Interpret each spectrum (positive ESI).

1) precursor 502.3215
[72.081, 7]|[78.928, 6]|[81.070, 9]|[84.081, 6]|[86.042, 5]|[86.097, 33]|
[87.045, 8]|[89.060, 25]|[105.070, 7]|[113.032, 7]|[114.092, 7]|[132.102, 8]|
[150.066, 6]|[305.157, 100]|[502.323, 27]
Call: Fragments with one fitting formula: 132.102 C6H14NO2+, 114.092 C6H12NO+, 105.070 C8H9+, 89.060 C4H9O2+, 87.045 C4H7O2+, 86.097 C5H12N+, 84.081 C5H10N+, 81.070 C6H9+, 72.081 C4H10N+. Commonly read as 89.060 (polyethylene glycol unit), 86.097 (leucine or isoleucine immonium), though other structures fit. Observed at 143 s.

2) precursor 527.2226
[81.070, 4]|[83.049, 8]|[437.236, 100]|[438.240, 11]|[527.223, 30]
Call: Tentative formulas, best first: C20H41NaO12P+, score 0.45. Fragments with one fitting formula: 83.049 C5H7O+. Observed at 149 s.

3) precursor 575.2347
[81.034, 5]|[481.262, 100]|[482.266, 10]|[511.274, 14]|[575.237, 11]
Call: Tentative formulas, best first: C28H39N4O5S2+, score 0.09. Fragments with one fitting formula: 81.034 C5H5O+. Observed at 152 s.

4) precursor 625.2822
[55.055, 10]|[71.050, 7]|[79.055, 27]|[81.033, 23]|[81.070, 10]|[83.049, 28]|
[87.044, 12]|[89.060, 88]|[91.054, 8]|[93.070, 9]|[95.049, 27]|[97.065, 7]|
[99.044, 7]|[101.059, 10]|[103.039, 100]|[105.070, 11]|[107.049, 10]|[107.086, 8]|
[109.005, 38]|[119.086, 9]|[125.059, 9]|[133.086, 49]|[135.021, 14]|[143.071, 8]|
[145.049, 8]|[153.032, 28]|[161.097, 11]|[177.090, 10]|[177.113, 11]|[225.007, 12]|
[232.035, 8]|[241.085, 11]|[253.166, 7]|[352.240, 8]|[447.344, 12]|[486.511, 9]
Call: Fragments with one fitting formula: 143.071 C7H11O3+, 125.059 C7H9O2+, 119.086 C9H11+, 107.086 C8H11+, 107.049 C7H7O+, 105.070 C8H9+, 103.039 C4H7O3+, 99.044 C5H7O2+, 97.065 C6H9O+, 95.049 C6H7O+, 93.070 C7H9+, 91.054 C7H7+, 89.060 C4H9O2+, 87.044 C4H7O2+, 83.049 C5H7O+, 81.070 C6H9+, 81.033 C5H5O+, 79.055 C6H7+, 71.050 C4H7O+, 55.055 C4H7+. Commonly read as 89.060 (polyethylene glycol unit), though other structures fit. Observed at 155 s.

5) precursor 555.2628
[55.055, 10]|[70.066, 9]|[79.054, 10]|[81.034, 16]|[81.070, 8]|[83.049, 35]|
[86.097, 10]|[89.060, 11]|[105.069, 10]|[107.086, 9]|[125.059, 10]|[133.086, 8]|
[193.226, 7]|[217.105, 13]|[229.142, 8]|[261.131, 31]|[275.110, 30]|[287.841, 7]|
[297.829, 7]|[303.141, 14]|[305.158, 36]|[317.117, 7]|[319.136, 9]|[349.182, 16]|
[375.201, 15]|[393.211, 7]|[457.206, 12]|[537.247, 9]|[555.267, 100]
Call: Precursor loses C6H10O5 to 393.211, C6H12O6 to 375.201. Fragments with one fitting formula: 107.086 C8H11+, 105.069 C8H9+, 89.060 C4H9O2+, 86.097 C5H12N+, 83.049 C5H7O+, 81.070 C6H9+, 81.034 C5H5O+, 79.054 C6H7+, 70.066 C4H8N+, 55.055 C4H7+. Commonly read as 89.060 (polyethylene glycol unit), 86.097 (leucine or isoleucine immonium), 70.066 (proline immonium), though other structures fit. Observed at 162 s.

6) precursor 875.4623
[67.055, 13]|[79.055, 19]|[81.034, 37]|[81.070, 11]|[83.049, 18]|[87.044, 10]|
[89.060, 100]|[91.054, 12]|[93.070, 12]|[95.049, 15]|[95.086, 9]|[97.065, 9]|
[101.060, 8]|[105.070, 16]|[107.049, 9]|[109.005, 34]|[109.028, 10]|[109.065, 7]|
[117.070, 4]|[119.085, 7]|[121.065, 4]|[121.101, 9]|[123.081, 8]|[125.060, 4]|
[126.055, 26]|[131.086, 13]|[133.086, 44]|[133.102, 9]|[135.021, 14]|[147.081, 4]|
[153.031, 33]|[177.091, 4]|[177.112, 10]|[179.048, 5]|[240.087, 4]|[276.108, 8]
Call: Fragments with one fitting formula: 131.086 C10H11+, 126.055 C6H8NO2+, 123.081 C8H11O+, 121.101 C9H13+, 109.065 C7H9O+, 109.028 C6H5O2+, 107.049 C7H7O+, 105.070 C8H9+, 101.060 C5H9O2+, 97.065 C6H9O+, 95.086 C7H11+, 95.049 C6H7O+, 93.070 C7H9+, 91.054 C7H7+, 89.060 C4H9O2+, 87.044 C4H7O2+, 83.049 C5H7O+, 81.070 C6H9+, 81.034 C5H5O+, 79.055 C6H7+, 67.055 C5H7+. Commonly read as 89.060 (polyethylene glycol unit), though other structures fit. Observed at 179 s.

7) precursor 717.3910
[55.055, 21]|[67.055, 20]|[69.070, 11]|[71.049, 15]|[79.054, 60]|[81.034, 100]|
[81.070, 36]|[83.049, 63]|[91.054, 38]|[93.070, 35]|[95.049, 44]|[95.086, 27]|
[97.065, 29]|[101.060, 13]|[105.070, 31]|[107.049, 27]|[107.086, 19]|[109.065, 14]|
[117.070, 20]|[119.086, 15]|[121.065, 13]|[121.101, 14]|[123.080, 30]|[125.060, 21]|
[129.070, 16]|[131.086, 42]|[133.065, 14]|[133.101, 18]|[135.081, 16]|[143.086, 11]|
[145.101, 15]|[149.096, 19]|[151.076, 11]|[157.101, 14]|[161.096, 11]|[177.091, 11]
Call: Tentative formulas, best first: C33H57N4O13+, score 0.38. Fragments with one fitting formula: 157.101 C12H13+, 151.076 C9H11O2+, 149.096 C10H13O+, 145.101 C11H13+, 143.086 C11H11+, 135.081 C9H11O+, 131.086 C10H11+, 129.070 C10H9+, 125.060 C7H9O2+, 123.080 C8H11O+, 121.101 C9H13+, 121.065 C8H9O+, 119.086 C9H11+, 117.070 C9H9+, 109.065 C7H9O+, 107.086 C8H11+, 107.049 C7H7O+, 105.070 C8H9+, 101.060 C5H9O2+, 97.065 C6H9O+, 95.086 C7H11+, 95.049 C6H7O+, 93.070 C7H9+, 91.054 C7H7+, 83.049 C5H7O+, 81.070 C6H9+, 81.034 C5H5O+, 79.054 C6H7+, 71.049 C4H7O+, 69.070 C5H9+, 67.055 C5H7+, 55.055 C4H7+. Commonly read as 91.054 (benzyl or tropylium), though other structures fit. Observed at 185 s.

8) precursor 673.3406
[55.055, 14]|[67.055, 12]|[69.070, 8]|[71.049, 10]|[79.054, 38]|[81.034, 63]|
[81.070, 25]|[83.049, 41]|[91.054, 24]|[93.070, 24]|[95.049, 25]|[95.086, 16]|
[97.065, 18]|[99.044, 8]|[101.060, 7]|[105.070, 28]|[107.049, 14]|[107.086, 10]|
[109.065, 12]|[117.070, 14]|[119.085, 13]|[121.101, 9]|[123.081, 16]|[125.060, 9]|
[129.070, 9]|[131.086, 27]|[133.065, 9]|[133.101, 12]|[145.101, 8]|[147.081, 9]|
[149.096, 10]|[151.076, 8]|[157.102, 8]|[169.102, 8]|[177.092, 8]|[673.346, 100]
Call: Tentative formulas, best first: C33H53O14+, score 0.21; C31H54NaO14+, score 0.09. Fragments with one fitting formula: 169.102 C13H13+, 157.102 C12H13+, 151.076 C9H11O2+, 149.096 C10H13O+, 145.101 C11H13+, 131.086 C10H11+, 129.070 C10H9+, 125.060 C7H9O2+, 123.081 C8H11O+, 121.101 C9H13+, 119.085 C9H11+, 117.070 C9H9+, 109.065 C7H9O+, 107.086 C8H11+, 107.049 C7H7O+, 105.070 C8H9+, 101.060 C5H9O2+, 99.044 C5H7O2+, 97.065 C6H9O+, 95.086 C7H11+, 95.049 C6H7O+, 93.070 C7H9+, 91.054 C7H7+, 83.049 C5H7O+, 81.070 C6H9+, 81.034 C5H5O+, 79.054 C6H7+, 71.049 C4H7O+, 69.070 C5H9+, 67.055 C5H7+, 55.055 C4H7+. Commonly read as 91.054 (benzyl or tropylium), though other structures fit. Observed at 186 s.

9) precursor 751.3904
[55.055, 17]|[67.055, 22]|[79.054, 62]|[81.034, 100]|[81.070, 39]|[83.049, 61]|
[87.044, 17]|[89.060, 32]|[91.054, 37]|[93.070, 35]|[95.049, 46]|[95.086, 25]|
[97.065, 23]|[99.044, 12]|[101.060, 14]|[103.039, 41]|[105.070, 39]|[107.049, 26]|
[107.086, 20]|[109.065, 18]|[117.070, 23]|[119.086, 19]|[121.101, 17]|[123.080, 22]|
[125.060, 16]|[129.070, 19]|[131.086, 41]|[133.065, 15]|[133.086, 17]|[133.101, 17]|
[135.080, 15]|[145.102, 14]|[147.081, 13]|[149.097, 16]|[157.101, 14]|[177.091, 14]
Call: Tentative formulas, best first: C39H59O14+, score 0.57. Top candidate: [M+H]+ of C39H58O14. If C39H59O14+: peaks explained: 177.091 C11H13O2+, 157.101 C12H13+, 149.097 C10H13O+, 147.081 C10H11O+, 145.102 C11H13+, 135.080 C9H11O+, 133.065 C9H9O+, 131.086 C10H11+, 129.070 C10H9+, 125.060 C7H9O2+, 123.080 C8H11O+, 121.101 C9H13+, 119.086 C9H11+, 117.070 C9H9+, 109.065 C7H9O+, 107.086 C8H11+, 107.049 C7H7O+, 105.070 C8H9+, 103.039 C4H7O3+, 101.060 C5H9O2+, 99.044 C5H7O2+, 97.065 C6H9O+, 95.086 C7H11+, 95.049 C6H7O+, 93.070 C7H9+, 91.054 C7H7+, 89.060 C4H9O2+, 87.044 C4H7O2+, 83.049 C5H7O+, 81.070 C6H9+, 81.034 C5H5O+, 79.054 C6H7+, 67.055 C5H7+, 55.055 C4H7+. Observed at 199 s.

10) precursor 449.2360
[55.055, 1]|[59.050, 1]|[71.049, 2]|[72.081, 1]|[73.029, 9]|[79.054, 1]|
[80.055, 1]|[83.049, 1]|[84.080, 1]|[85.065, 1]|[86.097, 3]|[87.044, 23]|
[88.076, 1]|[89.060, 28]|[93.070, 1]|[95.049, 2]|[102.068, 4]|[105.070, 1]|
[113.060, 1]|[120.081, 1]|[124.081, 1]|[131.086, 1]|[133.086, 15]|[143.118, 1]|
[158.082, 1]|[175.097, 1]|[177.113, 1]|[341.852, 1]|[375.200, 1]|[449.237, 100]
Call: Fragments with one fitting formula: 95.049 C6H7O+, 89.060 C4H9O2+, 88.076 C4H10NO+, 87.044 C4H7O2+, 86.097 C5H12N+, 73.029 C3H5O2+, 71.049 C4H7O+, 59.050 C3H7O+. Commonly read as 89.060 (polyethylene glycol unit), though other structures fit. Observed at 199 s.

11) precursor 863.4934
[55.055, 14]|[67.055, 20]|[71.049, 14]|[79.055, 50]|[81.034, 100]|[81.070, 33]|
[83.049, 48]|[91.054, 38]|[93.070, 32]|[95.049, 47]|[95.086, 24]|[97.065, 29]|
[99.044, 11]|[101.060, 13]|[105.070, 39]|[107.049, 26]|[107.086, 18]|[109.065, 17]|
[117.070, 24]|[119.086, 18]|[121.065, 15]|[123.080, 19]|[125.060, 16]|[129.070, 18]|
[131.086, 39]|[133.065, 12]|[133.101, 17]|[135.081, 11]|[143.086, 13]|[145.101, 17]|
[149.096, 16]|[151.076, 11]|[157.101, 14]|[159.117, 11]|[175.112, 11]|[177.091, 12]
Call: Fragments with one fitting formula: 159.117 C12H15+, 157.101 C12H13+, 151.076 C9H11O2+, 149.096 C10H13O+, 145.101 C11H13+, 143.086 C11H11+, 135.081 C9H11O+, 131.086 C10H11+, 129.070 C10H9+, 125.060 C7H9O2+, 123.080 C8H11O+, 121.065 C8H9O+, 119.086 C9H11+, 117.070 C9H9+, 109.065 C7H9O+, 107.086 C8H11+, 107.049 C7H7O+, 105.070 C8H9+, 101.060 C5H9O2+, 99.044 C5H7O2+, 97.065 C6H9O+, 95.086 C7H11+, 95.049 C6H7O+, 93.070 C7H9+, 91.054 C7H7+, 83.049 C5H7O+, 81.070 C6H9+, 81.034 C5H5O+, 79.055 C6H7+, 71.049 C4H7O+, 67.055 C5H7+, 55.055 C4H7+. Commonly read as 91.054 (benzyl or tropylium), though other structures fit. Observed at 204 s.

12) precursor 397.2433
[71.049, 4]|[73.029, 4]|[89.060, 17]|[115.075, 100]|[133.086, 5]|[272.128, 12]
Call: Tentative formulas, best first: C18H37O9+, score 0.72. Top candidate: [M+H]+ of C18H36O9. If C18H37O9+: peaks explained: 115.075 C6H11O2+, 89.060 C4H9O2+, 71.049 C4H7O+. Observed at 215 s.

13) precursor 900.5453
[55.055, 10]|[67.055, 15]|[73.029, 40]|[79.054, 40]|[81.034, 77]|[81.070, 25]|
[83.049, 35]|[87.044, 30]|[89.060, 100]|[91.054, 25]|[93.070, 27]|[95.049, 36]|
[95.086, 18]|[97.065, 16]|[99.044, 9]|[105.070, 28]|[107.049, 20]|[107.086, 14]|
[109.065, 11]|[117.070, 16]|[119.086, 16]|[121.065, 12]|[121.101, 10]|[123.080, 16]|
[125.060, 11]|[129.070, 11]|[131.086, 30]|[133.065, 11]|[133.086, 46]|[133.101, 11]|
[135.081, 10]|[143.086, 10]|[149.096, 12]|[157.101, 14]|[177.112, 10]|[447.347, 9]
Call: Fragments with one fitting formula: 157.101 C12H13+, 149.096 C10H13O+, 143.086 C11H11+, 135.081 C9H11O+, 131.086 C10H11+, 129.070 C10H9+, 125.060 C7H9O2+, 123.080 C8H11O+, 121.101 C9H13+, 121.065 C8H9O+, 119.086 C9H11+, 117.070 C9H9+, 109.065 C7H9O+, 107.086 C8H11+, 107.049 C7H7O+, 105.070 C8H9+, 99.044 C5H7O2+, 97.065 C6H9O+, 95.086 C7H11+, 95.049 C6H7O+, 93.070 C7H9+, 91.054 C7H7+, 89.060 C4H9O2+, 87.044 C4H7O2+, 83.049 C5H7O+, 81.070 C6H9+, 81.034 C5H5O+, 79.054 C6H7+, 73.029 C3H5O2+, 67.055 C5H7+, 55.055 C4H7+. Commonly read as 91.054 (benzyl or tropylium), 89.060 (polyethylene glycol unit), though other structures fit. Observed at 220 s.

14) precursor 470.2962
[55.055, 4]|[73.029, 12] "C3H5O2+"|[79.054, 6] "C6H7+"|[80.055, 3]|[81.034, 5] "C5H5O+"|[81.070, 4] "C6H9+"|
[83.049, 7] "C5H7O+"|[87.044, 10] "C4H7O2+"|[89.060, 33] "C4H9O2+"|[91.054, 3]|[93.070, 3]|[95.049, 5] "C6H7O+"|
[102.067, 5]|[107.086, 3]|[125.096, 4] "C8H13O+"|[131.086, 4] "C10H11+"|[133.086, 12]|[177.112, 4]|
[180.102, 6] "C10H14NO2+"|[215.128, 69] "C11H19O4+"|[216.132, 4]|[259.154, 7]|[303.180, 4]|[345.145, 100]|
[346.148, 12]|[435.259, 3]|[447.349, 4]
Call: Likely formula C21H40O10 ([M+NH4]+, ion C21H44NO10+). This scan alone may not settle the call. Estimated probability 0.88. Observed at 236 s.
Ranked candidates for C21H40O10 [M+NH4]+: O=C(O)CCCCCCCC(=O)OCCOCCOCCOCCOCCOCCO (in silico) 0.17; not listed 0.83

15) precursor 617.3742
[55.055, 8] "C4H7+"|[67.055, 8] "C5H7+"|[71.049, 9] "C4H7O+"|[73.029, 9] "C3H5O2+"|[79.054, 22] "C6H7+"|[81.034, 31] "C5H5O+"|
[81.070, 12] "C6H9+"|[83.049, 23] "C5H7O+"|[87.044, 11] "C4H7O2+"|[89.060, 40] "C4H9O2+"|[91.054, 14] "C7H7+"|[93.070, 12] "C7H9+"|
[95.049, 14] "C6H7O+"|[95.086, 9] "C7H11+"|[97.065, 8] "C6H9O+"|[99.044, 4] "C5H7O2+"|[105.070, 14] "C8H9+"|[107.049, 9] "C7H7O+"|
[107.086, 5] "C8H11+"|[109.065, 5] "C7H9O+"|[115.075, 100] "C6H11O2+"|[117.070, 7] "C9H9+"|[119.086, 7] "C9H11+"|[121.065, 4] "C8H9O+"|
[121.101, 4]|[123.080, 7] "C8H11O+"|[125.060, 5] "C7H9O2+"|[129.070, 6] "C10H9+"|[131.086, 13] "C10H11+"|[133.065, 5] "C9H9O+"|
[133.086, 19]|[133.101, 5]|[145.101, 4]|[149.096, 4] "C10H13O+"|[177.113, 4]|[447.349, 4]
Call: Best ion formula, uncertain: C28H57O14+. Estimated probability 0.63. Observed at 237 s.

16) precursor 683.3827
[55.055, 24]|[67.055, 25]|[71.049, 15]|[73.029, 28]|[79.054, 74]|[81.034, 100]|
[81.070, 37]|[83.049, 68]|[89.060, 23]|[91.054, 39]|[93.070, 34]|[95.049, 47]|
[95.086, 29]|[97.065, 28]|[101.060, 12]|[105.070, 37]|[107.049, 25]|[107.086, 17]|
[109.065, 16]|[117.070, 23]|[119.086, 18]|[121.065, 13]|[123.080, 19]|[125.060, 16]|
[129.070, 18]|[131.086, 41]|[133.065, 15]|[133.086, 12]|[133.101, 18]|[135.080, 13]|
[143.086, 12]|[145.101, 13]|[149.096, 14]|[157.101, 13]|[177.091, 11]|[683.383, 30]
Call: Tentative formulas, best first: C32H59O15+, score 0.37. Fragments with one fitting formula: 157.101 C12H13+, 149.096 C10H13O+, 145.101 C11H13+, 143.086 C11H11+, 135.080 C9H11O+, 131.086 C10H11+, 129.070 C10H9+, 125.060 C7H9O2+, 123.080 C8H11O+, 121.065 C8H9O+, 119.086 C9H11+, 117.070 C9H9+, 109.065 C7H9O+, 107.086 C8H11+, 107.049 C7H7O+, 105.070 C8H9+, 101.060 C5H9O2+, 97.065 C6H9O+, 95.086 C7H11+, 95.049 C6H7O+, 93.070 C7H9+, 91.054 C7H7+, 89.060 C4H9O2+, 83.049 C5H7O+, 81.070 C6H9+, 81.034 C5H5O+, 79.054 C6H7+, 73.029 C3H5O2+, 71.049 C4H7O+, 67.055 C5H7+, 55.055 C4H7+. Commonly read as 91.054 (benzyl or tropylium), 89.060 (polyethylene glycol unit), though other structures fit. Observed at 239 s.

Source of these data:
Organism or sample type: Homo sapiens
Mass spectrometer: Q Exactive
Preparation in this study: Swabs extracted with 100% water, 50% or 90% ethanol, or 50% or 90% methanol; C18 reversed-phase UHPLC, Q Exactive, positive mode LC-MS/MS.
Sample: method: C18 RP-UHPLC Q Exactive positive; swab type: S1; material: feces; extract: 50% ethanol
Dataset: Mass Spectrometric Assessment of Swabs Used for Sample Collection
